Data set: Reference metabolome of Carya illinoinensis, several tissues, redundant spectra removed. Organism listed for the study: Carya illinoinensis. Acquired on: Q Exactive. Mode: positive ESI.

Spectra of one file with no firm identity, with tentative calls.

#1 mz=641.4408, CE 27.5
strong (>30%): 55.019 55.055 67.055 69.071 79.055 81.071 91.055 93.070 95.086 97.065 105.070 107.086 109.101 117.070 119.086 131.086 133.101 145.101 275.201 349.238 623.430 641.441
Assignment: Ion C39H61O7+, likely [M+H]+ of C39H60O7; structure open. (p = 0.70).
Fragment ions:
- 55.019: C3H3O+
- 55.055: C4H7+
- 67.055: C5H7+
- 69.071: C5H9+
- 79.055: C6H7+
- 81.071: C6H9+
- 91.055: C7H7+
- 93.070: C7H9+
- 95.086: C7H11+
- 97.065: C6H9O+
- 105.070: C8H9+
- 107.086: C8H11+
- 109.101: C8H13+
- 117.070: C9H9+
- 119.086: C9H11+
- 131.086: C10H11+
- 133.101: C10H13+
- 145.101: C11H13+
- 275.201: C18H27O2+
- 349.238: C21H33O4+
- 623.430: C39H59O6+
- 641.441: precursor
Possible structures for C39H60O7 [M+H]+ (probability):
- 0.13 CCC=CCC1C(=O)C=CC1CCCCCCCC(=O)OCC(CO)OC(=O)CCCCCCCC1C=CC(=O)C1CC=CCC (in silico)
- 0.04 CCC=CCC1C(=O)C=CC1CCCCCCCC(=O)OCC(O)COC(=O)CCCCCCCC1C=CC(=O)C1CC=CCC (in silico)
- 0.83 other

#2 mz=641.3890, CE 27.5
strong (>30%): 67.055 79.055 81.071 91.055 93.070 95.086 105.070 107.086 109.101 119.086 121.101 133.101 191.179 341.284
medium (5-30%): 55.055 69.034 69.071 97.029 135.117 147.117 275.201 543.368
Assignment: Best ion formula, uncertain: C34H57O11+. (p = 0.70).
Fragment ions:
- 55.055: C4H7+
- 67.055: C5H7+
- 69.034: C4H5O+
- 69.071: C5H9+
- 79.055: C6H7+
- 81.071: C6H9+
- 91.055: C7H7+
- 93.070: C7H9+
- 95.086: C7H11+
- 97.029: C5H5O2+
- 105.070: C8H9+
- 107.086: C8H11+
- 109.101: C8H13+
- 119.086: C9H11+
- 121.101: C9H13+
- 133.101: C10H13+
- 135.117: C10H15+
- 147.117: C11H15+
- 191.179: C14H23+
- 275.201: C18H27O2+
- 341.284: C24H37O+
- 543.368: C33H51O6+

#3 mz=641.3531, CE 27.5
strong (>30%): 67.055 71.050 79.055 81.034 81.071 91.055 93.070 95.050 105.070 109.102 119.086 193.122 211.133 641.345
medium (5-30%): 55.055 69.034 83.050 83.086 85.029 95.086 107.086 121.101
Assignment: Small ions: 121.101 C9H13+, 119.086 C9H11+, 109.102 C8H13+, 107.086 C8H11+, 105.070 C8H9+, 95.086 C7H11+, 95.050 C6H7O+, 93.070 C7H9+, 91.055 C7H7+. No formula scored well. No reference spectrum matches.

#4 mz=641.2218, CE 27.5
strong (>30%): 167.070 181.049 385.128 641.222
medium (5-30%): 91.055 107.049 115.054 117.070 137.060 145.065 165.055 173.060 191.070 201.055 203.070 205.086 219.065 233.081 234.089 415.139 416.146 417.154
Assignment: Ion C33H37O13+, likely [M+H]+ of C33H36O13; structure open. Class: Furanoid lignans. (p = 0.76).
Fragment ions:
- 91.055: C7H7+
- 107.049: C7H7O+
- 115.054: C9H7+
- 117.070: C9H9+
- 137.060: C8H9O2+
- 145.065: C10H9O+
- 165.055: C9H9O3+
- 167.070: C9H11O3+
- 173.060: C11H9O2+
- 181.049: C9H9O4+
- 191.070: C11H11O3+
- 201.055: C12H9O3+
- 203.070: C12H11O3+
- 205.086: C12H13O3+
- 219.065: C12H11O4+
- 233.081: C13H13O4+
- 234.089: C13H14O4+•
- 385.128: C21H21O7+
- 415.139: C22H23O8+
- 416.146: C22H24O8+•
- 417.154: C22H25O8+
- 641.222: precursor

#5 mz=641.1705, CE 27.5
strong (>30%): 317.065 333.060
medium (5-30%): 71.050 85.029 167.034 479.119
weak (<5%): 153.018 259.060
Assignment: Likely RH-Mpap, COc1cc(O)c2c(=O)c(OC3OC(CO)C(O)C(O)C3OC3OC(CO)C(O)C(O)C3O)c(-c3ccc(O)c(O)c3)oc2c1 or a close isomer (C28H32O17, [M+H]+). Class: Flavonoids. (p = 0.79).
Fragment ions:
- 71.050: C4H7O+
- 85.029: C4H5O2+
- 153.018: C7H5O4+
- 167.034: C8H7O4+
- 259.060: C14H11O5+
- 317.065: C16H13O7+
- 333.060: C16H13O8+
- 479.119: C22H23O12+

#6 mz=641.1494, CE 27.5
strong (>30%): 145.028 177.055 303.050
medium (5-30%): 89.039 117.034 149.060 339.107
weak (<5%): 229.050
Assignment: [M+H]+ of C31H28O15; a weak lead is Quercetin-3-O-(6"-feruloyl)-.beta.-galactopyranoside, COc1cc(C=CC(=O)OCC2OC(Oc3c(-c4ccc(O)c(O)c4)oc4cc(O)cc(O)c4c3=O)C(O)C(O)C2O)ccc1O or something close to it. Class: Flavonoids. (p = 0.52).
Fragment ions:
- 89.039: C7H5+
- 117.034: C8H5O+
- 145.028: C9H5O2+
- 149.060: C9H9O2+
- 177.055: C10H9O3+
- 303.050: C15H11O7+
- 339.107: C16H19O8+
Possible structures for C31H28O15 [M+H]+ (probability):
- 0.15 Quercetin-3-O-(6"-feruloyl)-.beta.-galactopyranoside, COc1cc(C=CC(=O)OCC2OC(Oc3c(-c4ccc(O)c(O)c4)oc4cc(O)cc(O)c4c3=O)C(O)C(O)C2O)ccc1O
- 0.85 other

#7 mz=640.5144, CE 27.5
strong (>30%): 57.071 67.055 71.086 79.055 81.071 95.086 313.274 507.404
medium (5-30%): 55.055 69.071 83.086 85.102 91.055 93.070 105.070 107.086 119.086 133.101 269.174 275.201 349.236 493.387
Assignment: Ion C37H70NO7+, likely [M+NH4]+ of C37H66O7; structure open. (p = 0.74).
Fragment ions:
- 55.055: C4H7+
- 57.071: C4H9+
- 67.055: C5H7+
- 69.071: C5H9+
- 71.086: C5H11+
- 79.055: C6H7+
- 81.071: C6H9+
- 83.086: C6H11+
- 85.102: C6H13+
- 91.055: C7H7+
- 93.070: C7H9+
- 95.086: C7H11+
- 105.070: C8H9+
- 107.086: C8H11+
- 119.086: C9H11+
- 133.101: C10H13+
- 269.174: C15H25O4+
- 275.201: C18H27O2+
- 313.274: C19H37O3+
- 507.404: C31H55O5+

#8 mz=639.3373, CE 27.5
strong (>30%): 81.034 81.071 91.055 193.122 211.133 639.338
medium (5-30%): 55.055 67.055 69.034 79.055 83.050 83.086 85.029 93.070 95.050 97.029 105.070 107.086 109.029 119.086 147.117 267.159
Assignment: Best ion formula, uncertain: C33H51O12+. (p = 0.81).
Fragment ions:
- 55.055: C4H7+
- 67.055: C5H7+
- 69.034: C4H5O+
- 79.055: C6H7+
- 81.034: C5H5O+
- 81.071: C6H9+
- 83.050: C5H7O+
- 83.086: C6H11+
- 85.029: C4H5O2+
- 91.055: C7H7+
- 93.070: C7H9+
- 95.050: C6H7O+
- 97.029: C5H5O2+
- 105.070: C8H9+
- 107.086: C8H11+
- 109.029: C6H5O2+
- 119.086: C9H11+
- 147.117: C11H15+
- 193.122: C12H17O2+
- 211.133: C12H19O3+
- 267.159: C15H23O4+
- 639.338: precursor

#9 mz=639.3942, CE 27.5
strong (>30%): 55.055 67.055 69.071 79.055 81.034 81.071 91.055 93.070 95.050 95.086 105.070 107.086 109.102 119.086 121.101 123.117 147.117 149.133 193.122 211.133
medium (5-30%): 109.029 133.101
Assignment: Small ions: 149.133 C11H17+, 147.117 C11H15+, 133.101 C10H13+, 123.117 C9H15+, 121.101 C9H13+, 119.086 C9H11+, 109.102 C8H13+, 109.029 C6H5O2+, 107.086 C8H11+, 105.070 C8H9+, 95.086 C7H11+, 95.050 C6H7O+, 93.070 C7H9+, 91.055 C7H7+. No formula scored well. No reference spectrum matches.

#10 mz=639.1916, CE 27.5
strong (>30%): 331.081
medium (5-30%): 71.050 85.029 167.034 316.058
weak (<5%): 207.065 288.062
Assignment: Ion C29H35O16+, likely [M+H]+ of C29H34O16; structure open. Class: Flavonoids. (p = 0.97).
Fragment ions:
- 71.050: C4H7O+
- 85.029: C4H5O2+
- 167.034: C8H7O4+
- 316.058: C16H12O7+•
- 331.081: C17H15O7+
Possible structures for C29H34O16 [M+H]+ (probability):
- 0.08 Rhamnazin 3-rutinoside, COc1cc(O)c2c(=O)c(OC3OC(COC4OC(C)C(O)C(O)C4O)C(O)C(O)C3O)c(-c3ccc(O)c(OC)c3)oc2c1
- 0.03 Ombuoside, COc1cc(O)c2c(=O)c(OC3OC(COC4OC(C)C(O)C(O)C4O)C(O)C(O)C3O)c(-c3ccc(OC)c(O)c3)oc2c1
- 0.89 other

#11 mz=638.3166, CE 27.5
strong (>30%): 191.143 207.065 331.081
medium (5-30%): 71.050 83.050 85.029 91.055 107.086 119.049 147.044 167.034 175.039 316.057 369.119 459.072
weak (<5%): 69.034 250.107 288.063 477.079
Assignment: Formula candidates: C32H48NO12+ 0.89. Assuming C32H48NO12+: peaks explained: 369.119 C17H21O9+, 331.081 C17H15O7+, 250.107 C13H16NO4+, 207.065 C11H11O4+, 191.143 C13H19O+, 175.039 C10H7O3+, 167.034 C8H7O4+, 147.044 C9H7O2+, 119.049 C8H7O+, 107.086 C8H11+, 91.055 C7H7+, 85.029 C4H5O2+, 83.050 C5H7O+, 71.050 C4H7O+, 69.034 C4H5O+. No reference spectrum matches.

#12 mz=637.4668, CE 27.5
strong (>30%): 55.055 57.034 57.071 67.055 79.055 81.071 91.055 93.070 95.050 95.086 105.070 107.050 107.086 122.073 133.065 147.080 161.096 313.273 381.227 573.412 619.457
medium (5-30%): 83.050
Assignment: Losses from the precursor: H2O to 619.457. Small ions: 161.096 C11H13O+, 107.086 C8H11+, 107.050 C7H7O+, 105.070 C8H9+, 95.086 C7H11+, 95.050 C6H7O+, 93.070 C7H9+, 91.055 C7H7+. No formula scored well. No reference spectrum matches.

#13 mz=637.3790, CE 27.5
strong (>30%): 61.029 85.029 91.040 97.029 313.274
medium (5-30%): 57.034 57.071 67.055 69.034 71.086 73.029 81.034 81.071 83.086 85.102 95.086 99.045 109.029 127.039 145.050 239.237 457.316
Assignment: Best ion formula, uncertain: C31H57O13+.
Fragment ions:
- 57.034: C3H5O+
- 57.071: C4H9+
- 61.029: C2H5O2+
- 67.055: C5H7+
- 69.034: C4H5O+
- 71.086: C5H11+
- 73.029: C3H5O2+
- 81.034: C5H5O+
- 81.071: C6H9+
- 83.086: C6H11+
- 85.029: C4H5O2+
- 85.102: C6H13+
- 91.040: C3H7O3+
- 95.086: C7H11+
- 97.029: C5H5O2+
- 99.045: C5H7O2+
- 109.029: C6H5O2+
- 127.039: C6H7O3+
- 145.050: C6H9O4+
- 239.237: C16H31O+
- 313.274: C19H37O3+
- 457.316: C25H45O7+

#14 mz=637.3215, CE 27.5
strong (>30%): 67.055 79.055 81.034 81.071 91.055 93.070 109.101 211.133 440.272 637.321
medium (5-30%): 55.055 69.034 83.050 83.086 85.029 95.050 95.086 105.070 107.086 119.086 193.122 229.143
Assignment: Best ion formula, uncertain: C33H49O12+. (p = 0.56).
Fragment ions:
- 55.055: C4H7+
- 67.055: C5H7+
- 69.034: C4H5O+
- 79.055: C6H7+
- 81.034: C5H5O+
- 81.071: C6H9+
- 83.050: C5H7O+
- 83.086: C6H11+
- 85.029: C4H5O2+
- 91.055: C7H7+
- 93.070: C7H9+
- 95.050: C6H7O+
- 95.086: C7H11+
- 105.070: C8H9+
- 107.086: C8H11+
- 109.101: C8H13+
- 119.086: C9H11+
- 193.122: C12H17O2+
- 211.133: C12H19O3+
- 229.143: C12H21O4+
- 440.272: C31H36O2+•
- 637.321: precursor

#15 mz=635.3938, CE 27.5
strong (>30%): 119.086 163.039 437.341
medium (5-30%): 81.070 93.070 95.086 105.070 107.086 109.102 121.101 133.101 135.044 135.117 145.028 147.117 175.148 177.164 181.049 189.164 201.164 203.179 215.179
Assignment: [M+H]+ of C39H54O7; a weak lead is CC1(C)CCC2(C(=O)O)CCC3(C)C(=CCC4C5(C)CC(O)C(OC(=O)C=Cc6ccc(O)c(O)c6)C(C)(C)C5CCC43C)C2C1 or something close to it. (p = 0.51).
Fragment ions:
- 81.070: C6H9+
- 93.070: C7H9+
- 95.086: C7H11+
- 105.070: C8H9+
- 107.086: C8H11+
- 109.102: C8H13+
- 119.086: C9H11+
- 121.101: C9H13+
- 133.101: C10H13+
- 135.044: C8H7O2+
- 135.117: C10H15+
- 145.028: C9H5O2+
- 147.117: C11H15+
- 163.039: C9H7O3+
- 175.148: C13H19+
- 177.164: C13H21+
- 181.049: C9H9O4+
- 189.164: C14H21+
- 201.164: C15H21+
- 203.179: C15H23+
- 215.179: C16H23+
- 437.341: C30H45O2+
Possible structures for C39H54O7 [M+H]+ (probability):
- 0.08 2-O-caffeoyl maslinic acid, CC1(C)CCC2(C(=O)O)CCC3(C)C(=CCC4C5(C)CC(OC(=O)C=Cc6ccc(O)c(O)c6)C(O)C(C)(C)C5CCC43C)C2C1
- 0.03 CC1(C)CCC2(C(=O)O)CCC3(C)C(=CCC4C5(C)CC(O)C(OC(=O)C=Cc6ccc(O)c(O)c6)C(C)(C)C5CCC43C)C2C1
- 0.89 other

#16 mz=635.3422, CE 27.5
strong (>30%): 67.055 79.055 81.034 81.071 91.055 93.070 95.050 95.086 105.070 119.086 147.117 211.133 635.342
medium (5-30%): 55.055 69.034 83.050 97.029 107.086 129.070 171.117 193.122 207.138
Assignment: Best ion formula, uncertain: C34H51O11+. (p = 0.81).
Fragment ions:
- 55.055: C4H7+
- 67.055: C5H7+
- 69.034: C4H5O+
- 79.055: C6H7+
- 81.034: C5H5O+
- 81.071: C6H9+
- 83.050: C5H7O+
- 91.055: C7H7+
- 93.070: C7H9+
- 95.050: C6H7O+
- 95.086: C7H11+
- 97.029: C5H5O2+
- 105.070: C8H9+
- 107.086: C8H11+
- 119.086: C9H11+
- 129.070: C10H9+
- 147.117: C11H15+
- 171.117: C13H15+
- 193.122: C12H17O2+
- 207.138: C13H19O2+
- 211.133: C12H19O3+
- 635.342: precursor

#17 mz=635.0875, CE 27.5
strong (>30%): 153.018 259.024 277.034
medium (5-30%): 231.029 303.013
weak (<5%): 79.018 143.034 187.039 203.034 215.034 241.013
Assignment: Ion C27H23O18+, likely [M+H]+ of C27H22O18; structure open. Class: Tannins. (p = 0.95).
Fragment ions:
- 143.034: C6H7O4+
- 153.018: C7H5O4+
- 187.039: C11H7O3+
- 215.034: C12H7O4+
- 231.029: C12H7O5+
- 259.024: C13H7O6+
- 277.034: C13H9O7+
Possible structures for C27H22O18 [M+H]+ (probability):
- 0.30 Corilagin, O=C(OC1OC2COC(=O)c3cc(O)c(O)c(O)c3-c3c(cc(O)c(O)c3O)C(=O)OC(C2O)C1O)c1cc(O)c(O)c(O)c1
- 0.09 Strictinin, O=C(OC1OC2COC(=O)c3cc(O)c(O)c(O)c3-c3c(cc(O)c(O)c3O)C(=O)OC2C(O)C1O)c1cc(O)c(O)c(O)c1
- 0.03 O=C(OC(C(=O)CO)C1OC(=O)c2cc(O)c(O)c(O)c2-c2c(cc(O)c(O)c2O)C(=O)OCC1O)c1cc(O)c(O)c(O)c1
- 0.58 other

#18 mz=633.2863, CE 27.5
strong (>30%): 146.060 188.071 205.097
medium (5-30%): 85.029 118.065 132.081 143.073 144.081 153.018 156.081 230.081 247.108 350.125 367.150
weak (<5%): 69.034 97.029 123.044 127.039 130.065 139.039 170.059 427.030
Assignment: Formula candidates: C28H45N2O14+ 0.65. The first would be C28H41NO14 as [M+NH4]+. Assuming C28H45N2O14+: fragment formulas: 367.150 C17H23N2O7+, 350.125 C17H20NO7+, 247.108 C13H15N2O3+, 230.081 C13H12NO3+, 205.097 C11H13N2O2+, 188.071 C11H10NO2+, 170.059 C11H8NO+, 156.081 C11H10N+, 153.018 C7H5O4+, 146.060 C9H8NO+, 144.081 C10H10N+, 139.039 C7H7O3+, 132.081 C9H10N+, 130.065 C9H8N+, 127.039 C6H7O3+, 123.044 C7H7O2+, 118.065 C8H8N+, 97.029 C5H5O2+, 85.029 C4H5O2+, 69.034 C4H5O+. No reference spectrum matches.

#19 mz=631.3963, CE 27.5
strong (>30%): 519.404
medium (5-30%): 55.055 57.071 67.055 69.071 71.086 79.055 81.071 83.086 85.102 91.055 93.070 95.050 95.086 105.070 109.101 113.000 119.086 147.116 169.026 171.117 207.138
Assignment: Small ions: 171.117 C13H15+, 109.101 C8H13+, 105.070 C8H9+, 95.086 C7H11+, 95.050 C6H7O+, 93.070 C7H9+, 91.055 C7H7+, 85.102 C6H13+. No formula scored well. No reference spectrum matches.

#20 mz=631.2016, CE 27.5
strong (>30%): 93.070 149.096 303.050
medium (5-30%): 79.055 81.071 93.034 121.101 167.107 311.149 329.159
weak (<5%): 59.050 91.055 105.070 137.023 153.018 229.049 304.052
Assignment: [M+H]+ of C31H34O14; a weak lead is Cypellogin A, CC(C)(O)C1CC=C(C(=O)OCC2OC(Oc3c(-c4ccc(O)c(O)c4)oc4cc(O)cc(O)c4c3=O)C(O)C(O)C2O)CC1 or something close to it. Class: Flavonoids. (p = 0.52).
Fragment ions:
- 79.055: C6H7+
- 81.071: C6H9+
- 91.055: C7H7+
- 93.034: C6H5O+
- 93.070: C7H9+
- 121.101: C9H13+
- 149.096: C10H13O+
- 167.107: C10H15O2+
- 303.050: C15H11O7+
- 311.149: C16H23O6+
- 329.159: C16H25O7+
Possible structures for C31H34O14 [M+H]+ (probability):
- 0.27 Cypellogin A, CC(C)(O)C1CC=C(C(=O)OCC2OC(Oc3c(-c4ccc(O)c(O)c4)oc4cc(O)cc(O)c4c3=O)C(O)C(O)C2O)CC1
- 0.10 CC(C)(O)C1CC=C(C(=O)OCC2OC(Oc3ccc(-c4oc5cc(O)cc(O)c5c(=O)c4O)cc3O)C(O)C(O)C2O)CC1
- 0.63 other

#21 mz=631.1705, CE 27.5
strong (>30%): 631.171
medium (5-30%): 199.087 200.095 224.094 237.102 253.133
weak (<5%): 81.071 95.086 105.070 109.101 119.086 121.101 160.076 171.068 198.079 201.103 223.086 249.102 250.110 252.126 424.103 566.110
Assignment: Small ions: 121.101 C9H13+, 119.086 C9H11+, 109.101 C8H13+, 105.070 C8H9+, 95.086 C7H11+. Formula candidates: C36H27N2O9+ 0.22. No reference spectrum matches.

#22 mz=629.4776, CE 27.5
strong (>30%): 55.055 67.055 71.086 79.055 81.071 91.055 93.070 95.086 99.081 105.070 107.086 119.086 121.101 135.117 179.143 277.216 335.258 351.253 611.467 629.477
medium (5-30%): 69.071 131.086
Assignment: Best ion formula, uncertain: C39H65O6+.
Fragment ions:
- 55.055: C4H7+
- 67.055: C5H7+
- 69.071: C5H9+
- 71.086: C5H11+
- 79.055: C6H7+
- 81.071: C6H9+
- 91.055: C7H7+
- 93.070: C7H9+
- 95.086: C7H11+
- 99.081: C6H11O+
- 105.070: C8H9+
- 107.086: C8H11+
- 119.086: C9H11+
- 121.101: C9H13+
- 131.086: C10H11+
- 135.117: C10H15+
- 179.143: C12H19O+
- 277.216: C18H29O2+
- 335.258: C21H35O3+
- 351.253: C21H35O4+
- 611.467: C39H63O5+
- 629.477: precursor
